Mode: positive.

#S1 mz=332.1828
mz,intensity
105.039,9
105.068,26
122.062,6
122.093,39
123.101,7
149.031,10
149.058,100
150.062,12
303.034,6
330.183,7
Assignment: Tentative composition C17H27NNaO4+. This ion alone may not settle the call. Retention 55 s.
Fragment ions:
  122.062: C7H8NO+
  122.093: C6H13NNa+
  149.058: C7H10NaO2+

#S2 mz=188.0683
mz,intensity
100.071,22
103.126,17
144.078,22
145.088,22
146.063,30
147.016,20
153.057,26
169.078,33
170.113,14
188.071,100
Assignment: Tentative composition C11H10NO2+. A better scan would help confirm this. Retention 72 s.

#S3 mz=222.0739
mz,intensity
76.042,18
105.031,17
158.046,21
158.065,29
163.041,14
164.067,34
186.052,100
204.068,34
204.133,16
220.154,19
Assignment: Tentative composition C11H12NO4+. This ion alone may not settle the call. Some main peaks are unassigned, so the spectrum may be mixed. Retention 112 s.

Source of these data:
Organism or sample type: Homo sapiens
Acquired on: maXis
Treatment: decomposition of donor body outdoors
Material: skin swab
Method: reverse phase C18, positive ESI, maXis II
Extract: 80% methanol
Clinical group: deceased
Study: Postmortem interval prediction using metabolomics - Skin samples during decomposition
